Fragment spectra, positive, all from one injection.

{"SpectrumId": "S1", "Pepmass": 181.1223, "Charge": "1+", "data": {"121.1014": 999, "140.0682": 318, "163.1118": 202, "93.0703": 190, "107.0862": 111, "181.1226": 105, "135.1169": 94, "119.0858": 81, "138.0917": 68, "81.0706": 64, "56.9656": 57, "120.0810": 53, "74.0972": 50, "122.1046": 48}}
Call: Likely formula C11H16O2 ([M+H]+, ion C11H17O2+). Elutes at 5.4 min.
Peak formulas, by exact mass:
  m/z 81.0706 C6H9+
  m/z 93.0703 C7H9+ loss of C4H8O2
  m/z 107.0862 C8H11+ loss of C3H6O2
  m/z 119.0858 C9H11+ loss of C2H6O2
  m/z 121.1014 C9H13+ loss of C2H4O2
  m/z 135.1169 C10H15+ loss of CH2O2
  m/z 163.1118 C11H15O+ loss of H2O
  m/z 181.1226 C11H17O2+ (precursor)

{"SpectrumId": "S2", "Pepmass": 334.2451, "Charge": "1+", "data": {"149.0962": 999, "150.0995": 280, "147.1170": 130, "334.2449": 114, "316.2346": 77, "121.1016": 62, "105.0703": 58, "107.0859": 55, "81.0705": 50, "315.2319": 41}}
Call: Tentative composition C21H33O3+. What was isolated is the M+1 isotope of that ion. Elutes at 5.3 min.

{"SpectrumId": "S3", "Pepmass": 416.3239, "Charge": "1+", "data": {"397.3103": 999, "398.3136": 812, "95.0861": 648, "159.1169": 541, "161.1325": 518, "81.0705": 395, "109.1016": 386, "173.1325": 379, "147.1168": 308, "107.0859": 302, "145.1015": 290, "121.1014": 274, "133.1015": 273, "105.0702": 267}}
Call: The ion is C27H43O3+. Likely class: Steroids and steroid derivatives. What was isolated is the M+1 isotope of that ion. Elutes at 5.5 min.

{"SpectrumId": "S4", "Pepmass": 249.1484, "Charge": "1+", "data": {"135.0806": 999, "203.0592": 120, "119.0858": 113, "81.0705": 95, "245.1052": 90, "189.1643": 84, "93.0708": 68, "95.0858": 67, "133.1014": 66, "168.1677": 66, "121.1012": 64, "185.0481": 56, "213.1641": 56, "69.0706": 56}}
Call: Likely formula C15H20O3 ([M+H]+, ion C15H21O3+). Elutes at 5.5 min.
Peak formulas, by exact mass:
  m/z 69.0706 C5H9+
  m/z 81.0705 C6H9+
  m/z 93.0708 C7H9+
  m/z 95.0858 C7H11+
  m/z 119.0858 C9H11+
  m/z 121.1012 C9H13+
  m/z 133.1014 C10H13+
  m/z 135.0806 C9H11O+

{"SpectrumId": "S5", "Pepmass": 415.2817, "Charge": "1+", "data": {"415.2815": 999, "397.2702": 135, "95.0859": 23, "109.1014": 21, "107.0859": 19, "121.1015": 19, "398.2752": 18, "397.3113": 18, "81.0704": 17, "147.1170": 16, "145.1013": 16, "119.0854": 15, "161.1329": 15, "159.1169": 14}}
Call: The ion is C24H40NaO4+. Likely class: Steroids and steroid derivatives. Elutes at 5.3 min.
Peak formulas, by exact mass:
  m/z 81.0704 C6H9+
  m/z 95.0859 C7H11+
  m/z 107.0859 C8H11+
  m/z 109.1014 C8H13+
  m/z 119.0854 C9H11+
  m/z 121.1015 C9H13+
  m/z 145.1013 C11H13+
  m/z 147.1170 C11H15+
  m/z 159.1169 C12H15+
  m/z 161.1329 C12H17+
  m/z 415.2815 C24H40NaO4+ (precursor)

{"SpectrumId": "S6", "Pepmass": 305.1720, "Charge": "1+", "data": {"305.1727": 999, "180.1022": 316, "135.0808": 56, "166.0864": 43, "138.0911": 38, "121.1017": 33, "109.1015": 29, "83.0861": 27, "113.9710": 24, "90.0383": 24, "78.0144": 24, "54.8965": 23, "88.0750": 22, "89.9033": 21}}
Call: Tentative composition C16H26NaO4+. Another ion of the same compound would help confirm this. Elutes at 5.4 min.

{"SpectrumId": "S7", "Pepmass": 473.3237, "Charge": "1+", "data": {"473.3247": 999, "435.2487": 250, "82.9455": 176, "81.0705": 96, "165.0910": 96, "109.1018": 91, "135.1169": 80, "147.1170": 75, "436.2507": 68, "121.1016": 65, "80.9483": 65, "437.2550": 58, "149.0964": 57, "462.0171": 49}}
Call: By mass alone: 149.0964 C10H13O+, 147.1170 C11H15+, 135.1169 C10H15+, 121.1016 C9H13+, 109.1018 C8H13+, 81.0705 C6H9+. No confident formula. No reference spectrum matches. Elutes at 5.5 min.

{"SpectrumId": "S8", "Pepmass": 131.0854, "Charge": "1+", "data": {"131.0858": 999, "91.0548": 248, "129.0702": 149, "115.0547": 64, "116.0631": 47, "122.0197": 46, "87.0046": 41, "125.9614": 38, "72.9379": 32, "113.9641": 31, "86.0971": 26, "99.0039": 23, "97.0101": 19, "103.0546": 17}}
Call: By mass alone: 129.0702 C10H9+, 115.0547 C9H7+, 103.0546 C8H7+, 91.0548 C7H7+. Often a marker: 91.0548 (benzyl or tropylium); isomers are possible. No confident formula. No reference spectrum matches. Elutes at 5.4 min.

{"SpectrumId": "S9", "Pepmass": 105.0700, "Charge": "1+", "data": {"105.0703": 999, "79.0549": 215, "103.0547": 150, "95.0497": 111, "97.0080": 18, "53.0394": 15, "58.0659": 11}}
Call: The ion is C8H9+. Elutes at 5.4 min.

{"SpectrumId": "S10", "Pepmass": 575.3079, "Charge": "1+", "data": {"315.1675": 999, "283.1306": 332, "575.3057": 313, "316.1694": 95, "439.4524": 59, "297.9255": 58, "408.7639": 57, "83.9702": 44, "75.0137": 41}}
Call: Tentative composition C28H47O12+. A better scan would help confirm this. Elutes at 5.2 min.

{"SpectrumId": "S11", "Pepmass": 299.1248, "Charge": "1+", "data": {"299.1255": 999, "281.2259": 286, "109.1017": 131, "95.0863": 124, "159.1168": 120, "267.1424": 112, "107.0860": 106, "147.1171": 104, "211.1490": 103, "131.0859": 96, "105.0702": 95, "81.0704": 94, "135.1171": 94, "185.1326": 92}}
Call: Likely formula C16H20O4 ([M+Na]+, ion C16H20NaO4+). Elutes at 5.0 min.
Peak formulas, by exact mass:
  m/z 81.0704 C6H9+
  m/z 95.0863 C7H11+
  m/z 105.0702 C8H9+
  m/z 107.0860 C8H11+
  m/z 109.1017 C8H13+
  m/z 131.0859 C10H11+
  m/z 135.1171 C10H15+
  m/z 147.1171 C11H15+
  m/z 159.1168 C12H15+
  m/z 185.1326 C14H17+
  m/z 299.1255 C16H20NaO4+ (precursor)

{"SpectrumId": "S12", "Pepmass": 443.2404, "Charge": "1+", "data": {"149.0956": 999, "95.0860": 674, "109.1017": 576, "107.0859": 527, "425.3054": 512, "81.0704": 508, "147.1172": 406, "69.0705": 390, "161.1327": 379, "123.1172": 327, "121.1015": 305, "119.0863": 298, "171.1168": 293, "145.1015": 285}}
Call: By mass alone: 171.1168 C13H15+, 161.1327 C12H17+, 147.1172 C11H15+, 145.1015 C11H13+, 123.1172 C9H15+, 121.1015 C9H13+, 119.0863 C9H11+, 109.1017 C8H13+, 107.0859 C8H11+, 95.0860 C7H11+, 81.0704 C6H9+, 69.0705 C5H9+. No confident formula. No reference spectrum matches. Elutes at 5.1 min.

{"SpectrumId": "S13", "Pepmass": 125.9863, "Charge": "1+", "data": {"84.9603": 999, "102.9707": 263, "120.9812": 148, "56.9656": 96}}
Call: Reads as calcium adduct ion (CaC3H4NO2+). Elutes at 5.1 min.

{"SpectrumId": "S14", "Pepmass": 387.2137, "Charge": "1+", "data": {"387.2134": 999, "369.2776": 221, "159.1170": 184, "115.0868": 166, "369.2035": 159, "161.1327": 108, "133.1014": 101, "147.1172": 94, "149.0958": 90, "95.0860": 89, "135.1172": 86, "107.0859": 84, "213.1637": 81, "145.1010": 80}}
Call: Precursor loses H2O to 369.2035. By mass alone: 161.1327 C12H17+, 159.1170 C12H15+, 147.1172 C11H15+, 145.1010 C11H13+, 135.1172 C10H15+, 133.1014 C10H13+, 115.0868 C5H11N2O+, 107.0859 C8H11+, 95.0860 C7H11+. No confident formula. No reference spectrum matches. Elutes at 5.5 min.

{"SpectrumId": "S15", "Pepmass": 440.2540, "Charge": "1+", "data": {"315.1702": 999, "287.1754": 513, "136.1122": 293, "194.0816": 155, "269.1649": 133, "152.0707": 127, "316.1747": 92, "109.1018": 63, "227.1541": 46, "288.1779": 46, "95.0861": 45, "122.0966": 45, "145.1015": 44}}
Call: Tentative composition C25H34N3O4+. This spectrum alone may not be enough to confirm it. Elutes at 5.1 min.
Peak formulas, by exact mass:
  m/z 95.0861 C7H11+
  m/z 109.1018 C8H13+
  m/z 122.0966 C8H12N+
  m/z 136.1122 C9H14N+
  m/z 145.1015 C11H13+
  m/z 152.0707 C8H10NO2+
  m/z 194.0816 C10H12NO3+
  m/z 227.1541 C15H19N2+
  m/z 269.1649 C17H21N2O+
  m/z 287.1754 C17H23N2O2+
  m/z 315.1702 C18H23N2O3+

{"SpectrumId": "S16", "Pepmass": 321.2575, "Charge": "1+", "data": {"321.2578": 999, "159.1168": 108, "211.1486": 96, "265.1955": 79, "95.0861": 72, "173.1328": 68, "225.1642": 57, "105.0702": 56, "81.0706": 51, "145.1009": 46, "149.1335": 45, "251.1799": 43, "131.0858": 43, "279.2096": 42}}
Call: Tentative composition C24H33+. A better scan would help confirm this. Elutes at 5.1 min.
Peak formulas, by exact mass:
  m/z 81.0706 C6H9+
  m/z 95.0861 C7H11+
  m/z 105.0702 C8H9+
  m/z 131.0858 C10H11+
  m/z 145.1009 C11H13+
  m/z 149.1335 C11H17+
  m/z 159.1168 C12H15+
  m/z 173.1328 C13H17+
  m/z 211.1486 C16H19+
  m/z 225.1642 C17H21+ loss of C7H12
  m/z 251.1799 C19H23+ loss of C5H10
  m/z 265.1955 C20H25+ loss of C4H8
  m/z 321.2578 C24H33+ (precursor)
Candidates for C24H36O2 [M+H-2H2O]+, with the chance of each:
  CC12CCC(O)CC1=CC(O)C1C2CCC2(C)C(C3=CCCC3)CCC12 (0.26)
  CC#CC(C)(O)C1CCC2C3CC=C4CC(O)CCC4(C)C3CCC21C (0.05)
  CC12CCC(C3=CCCC3)CC1=CC(O)C1C2CCC2(C)C(O)CCC12 (0.05)
  C=CCC1(O)CC2C3CC=C4CC(O)CCC4(C)C3CCC2(C)C1=CC (0.03)
  something else (0.61)

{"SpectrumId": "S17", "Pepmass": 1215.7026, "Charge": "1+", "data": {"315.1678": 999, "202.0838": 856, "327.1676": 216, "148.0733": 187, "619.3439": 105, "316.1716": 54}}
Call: Tentative composition C66H96N8NaO12+. Likely class: Tetrapyrroles and derivatives. Elutes at 5.2 min.
Peak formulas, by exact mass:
  m/z 148.0733 C7H11NNaO+
Candidates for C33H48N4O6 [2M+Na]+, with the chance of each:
  Stercobilinogen, CCC1C(=O)NC(Cc2[nH]c(Cc3[nH]c(CC4NC(=O)C(C)C4CC)c(C)c3CCC(=O)O)c(CCC(=O)O)c2C)C1C (0.30)
  something else (0.70)

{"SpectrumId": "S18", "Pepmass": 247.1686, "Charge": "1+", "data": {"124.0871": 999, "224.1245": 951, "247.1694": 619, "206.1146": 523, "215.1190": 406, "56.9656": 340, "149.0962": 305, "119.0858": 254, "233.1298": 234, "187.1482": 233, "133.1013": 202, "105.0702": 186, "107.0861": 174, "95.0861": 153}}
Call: The ion is C16H23O2+. Elutes at 5.3 min.

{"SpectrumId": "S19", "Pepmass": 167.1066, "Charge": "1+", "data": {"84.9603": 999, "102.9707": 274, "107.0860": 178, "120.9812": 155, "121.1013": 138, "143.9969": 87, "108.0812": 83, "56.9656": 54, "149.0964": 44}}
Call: Tentative composition C10H15O2+. Much of the strong signal is not assigned to this ion. Elutes at 5.0 min.

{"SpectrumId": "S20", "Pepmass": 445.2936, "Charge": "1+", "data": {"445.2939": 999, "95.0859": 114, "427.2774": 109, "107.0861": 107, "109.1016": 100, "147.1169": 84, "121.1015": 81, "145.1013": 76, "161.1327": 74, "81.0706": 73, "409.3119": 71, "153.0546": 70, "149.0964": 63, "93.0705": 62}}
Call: Tentative composition C27H41O5+. A better scan would help confirm this. Elutes at 5.2 min.
Peak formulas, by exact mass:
  m/z 81.0706 C6H9+
  m/z 93.0705 C7H9+
  m/z 95.0859 C7H11+
  m/z 107.0861 C8H11+
  m/z 109.1016 C8H13+
  m/z 121.1015 C9H13+
  m/z 145.1013 C11H13+
  m/z 147.1169 C11H15+
  m/z 149.0964 C10H13O+
  m/z 153.0546 C8H9O3+
  m/z 161.1327 C12H17+
  m/z 445.2939 C27H41O5+ (precursor)

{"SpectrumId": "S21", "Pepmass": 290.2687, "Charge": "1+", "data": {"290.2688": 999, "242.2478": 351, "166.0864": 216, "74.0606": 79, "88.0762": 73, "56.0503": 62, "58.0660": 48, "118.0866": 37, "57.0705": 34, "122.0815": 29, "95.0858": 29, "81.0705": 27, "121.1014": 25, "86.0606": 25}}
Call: Likely formula C16H35NO3 ([M+H]+, ion C16H36NO3+). Likely class: Organonitrogen compounds. Elutes at 5.1 min.
Peak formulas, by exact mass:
  m/z 56.0503 C3H6N+
  m/z 57.0705 C4H9+
  m/z 58.0660 C3H8N+
  m/z 74.0606 C3H8NO+
  m/z 81.0705 C6H9+
  m/z 86.0606 C4H8NO+
  m/z 88.0762 C4H10NO+
  m/z 95.0858 C7H11+
  m/z 118.0866 C5H12NO2+
  m/z 121.1014 C9H13+
  m/z 122.0815 C4H12NO3+
  m/z 242.2478 C15H32NO+ loss of CH4O2
  m/z 290.2688 C16H36NO3+ (precursor)
Candidates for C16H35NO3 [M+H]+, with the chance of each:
  N,N-bis(2-hydroxyethyl)dodecan-1-amine oxide, CCCCCCCCCCCC[N+]([O-])(CCO)CCO (0.49)
  something else (0.51)

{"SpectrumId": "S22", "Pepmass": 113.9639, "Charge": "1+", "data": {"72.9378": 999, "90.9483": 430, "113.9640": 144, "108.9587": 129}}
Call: Reads as iron adduct ion (FeC2H4NO+). Elutes at 5.1 min.

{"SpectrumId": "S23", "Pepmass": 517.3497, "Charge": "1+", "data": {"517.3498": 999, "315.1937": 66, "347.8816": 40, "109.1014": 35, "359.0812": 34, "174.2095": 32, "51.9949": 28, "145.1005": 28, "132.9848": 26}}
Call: [M+Na]+ of C29H50O6; best candidate, uncertain: 28-homobrassinolide, CCC(C(C)C)C(O)C(O)C(C)C1CCC2C3COC(=O)C4CC(O)C(O)CC4(C)C3CCC12C. A better scan would help confirm this. Elutes at 5.2 min.
Peak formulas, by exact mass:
  m/z 51.9949 C3O+•
  m/z 109.1014 C8H13+
  m/z 145.1005 C11H13+
  m/z 315.1937 C18H28NaO3+
  m/z 517.3498 C29H50NaO6+ (precursor)
Candidates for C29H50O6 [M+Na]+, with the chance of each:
  28-homobrassinolide, CCC(C(C)C)C(O)C(O)C(C)C1CCC2C3COC(=O)C4CC(O)C(O)CC4(C)C3CCC12C (0.69)
  something else (0.31)

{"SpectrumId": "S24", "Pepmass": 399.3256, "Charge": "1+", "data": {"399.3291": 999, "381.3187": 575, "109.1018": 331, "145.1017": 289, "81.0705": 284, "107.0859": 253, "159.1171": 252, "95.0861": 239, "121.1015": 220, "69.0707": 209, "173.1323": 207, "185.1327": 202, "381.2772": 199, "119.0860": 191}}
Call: By mass alone: 173.1323 C13H17+, 159.1171 C12H15+, 145.1017 C11H13+, 121.1015 C9H13+, 119.0860 C9H11+, 109.1018 C8H13+, 107.0859 C8H11+, 95.0861 C7H11+, 81.0705 C6H9+. No confident formula. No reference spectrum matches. Elutes at 5.3 min.

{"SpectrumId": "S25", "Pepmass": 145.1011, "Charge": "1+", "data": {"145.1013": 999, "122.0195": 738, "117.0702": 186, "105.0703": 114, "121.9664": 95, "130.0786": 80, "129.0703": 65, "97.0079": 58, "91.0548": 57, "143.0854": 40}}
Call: The ion is C11H13+. Elutes at 5.3 min.

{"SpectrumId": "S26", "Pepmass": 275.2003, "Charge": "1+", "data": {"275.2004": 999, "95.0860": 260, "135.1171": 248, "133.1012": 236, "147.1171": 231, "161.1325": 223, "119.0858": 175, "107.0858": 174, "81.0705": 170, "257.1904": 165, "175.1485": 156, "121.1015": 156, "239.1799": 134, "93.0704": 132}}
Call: Precursor loses H2O to 257.1904, 2 H2O to 239.1799. By mass alone: 161.1325 C12H17+, 147.1171 C11H15+, 135.1171 C10H15+, 133.1012 C10H13+, 121.1015 C9H13+, 119.0858 C9H11+, 107.0858 C8H11+, 95.0860 C7H11+, 93.0704 C7H9+, 81.0705 C6H9+. No confident formula. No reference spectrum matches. Elutes at 5.1 min.

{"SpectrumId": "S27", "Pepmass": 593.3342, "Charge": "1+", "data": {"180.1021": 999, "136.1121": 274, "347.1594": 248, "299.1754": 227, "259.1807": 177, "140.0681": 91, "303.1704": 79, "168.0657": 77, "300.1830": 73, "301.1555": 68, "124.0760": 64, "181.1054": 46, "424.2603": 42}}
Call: [M+H]+ of C33H44N4O6; best candidate, uncertain: Urobilinogen, CCC1=C(C)C(Cc2[nH]c(Cc3[nH]c(CC4NC(=O)C(C)=C4CC)c(C)c3CCC(=O)O)c(CCC(=O)O)c2C)NC1=O. Likely class: Tetrapyrroles and derivatives. Elutes at 5.0 min.
Peak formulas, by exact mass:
  m/z 124.0760 C7H10NO+
  m/z 136.1121 C9H14N+
  m/z 168.0657 C8H10NO3+
  m/z 180.1021 C10H14NO2+
  m/z 259.1807 C16H23N2O+
  m/z 299.1754 C18H23N2O2+
  m/z 301.1555 C17H21N2O3+
  m/z 303.1704 C17H23N2O3+
  m/z 424.2603 C25H34N3O3+
Candidates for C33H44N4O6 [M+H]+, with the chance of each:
  Urobilinogen, CCC1=C(C)C(Cc2[nH]c(Cc3[nH]c(CC4NC(=O)C(C)=C4CC)c(C)c3CCC(=O)O)c(CCC(=O)O)c2C)NC1=O (0.61)
  CCC1=C(C)C(Cc2[nH]c(Cc3[nH]c(CC4NC(=O)C(CC)=C4C)c(C)c3CCC(=O)O)c(CCC(=O)O)c2C)NC1=O (0.08)
  something else (0.31)

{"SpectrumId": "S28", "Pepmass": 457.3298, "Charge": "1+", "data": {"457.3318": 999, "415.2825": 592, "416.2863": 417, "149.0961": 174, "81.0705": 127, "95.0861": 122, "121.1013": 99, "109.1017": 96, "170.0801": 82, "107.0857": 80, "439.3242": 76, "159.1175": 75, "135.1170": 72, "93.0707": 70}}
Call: Tentative composition C27H46NaO4+. Elutes at 5.3 min.
Peak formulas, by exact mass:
  m/z 81.0705 C6H9+
  m/z 93.0707 C7H9+
  m/z 95.0861 C7H11+
  m/z 107.0857 C8H11+
  m/z 109.1017 C8H13+
  m/z 121.1013 C9H13+
  m/z 135.1170 C10H15+
  m/z 149.0961 C10H13O+
  m/z 159.1175 C12H15+
  m/z 415.2825 C24H40NaO4+ loss of C3H6
  m/z 457.3318 C27H46NaO4+ (precursor)
Candidates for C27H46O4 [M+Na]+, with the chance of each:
  CC(C)OC1CC2CC(O)CCC2(C)C2CCC3(C)C(C(C)CCC(=O)O)CCC3C12 (0.04)
  CC(C)OC(=O)CCC(C)C1CCC2C3C(O)CC4CC(O)CCC4(C)C3CCC12C (0.03)
  CC(C)OC(=O)CCC(C)C1CCC2C3CCC4CC(O)CCC4(C)C3CC(O)C12C (in silico) (0.03)
  something else (0.90)

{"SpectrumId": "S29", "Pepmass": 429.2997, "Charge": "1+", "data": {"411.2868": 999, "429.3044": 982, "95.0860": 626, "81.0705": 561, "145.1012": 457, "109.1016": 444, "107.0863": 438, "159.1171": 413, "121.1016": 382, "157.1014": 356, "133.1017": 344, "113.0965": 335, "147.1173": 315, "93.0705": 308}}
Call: The ion is C27H41O4+. Likely class: Steroids and steroid derivatives. Elutes at 5.1 min.
Peak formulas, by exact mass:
  m/z 81.0705 C6H9+
  m/z 93.0705 C7H9+
  m/z 95.0860 C7H11+
  m/z 107.0863 C8H11+
  m/z 109.1016 C8H13+
  m/z 113.0965 C7H13O+
  m/z 121.1016 C9H13+
  m/z 133.1017 C10H13+
  m/z 145.1012 C11H13+
  m/z 147.1173 C11H15+
  m/z 157.1014 C12H13+
  m/z 159.1171 C12H15+
  m/z 429.3044 C27H41O4+ (precursor)

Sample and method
Organism or sample type: Rattus norvegicus
MS platform: Q Exactive
Extract: methanol-water methanol-water (1:1)
Treatment: prebiotic diet (GOS and polydextrose)
Strain: Sprague Dawley
Latitude and longitude as deposited: 42.06 N, 87.67 W
Method: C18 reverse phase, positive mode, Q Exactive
Time: time point 3
Sleep: ad libitum
Material: feces
Project: ONR Primary - Stool and Plasma
Keywords: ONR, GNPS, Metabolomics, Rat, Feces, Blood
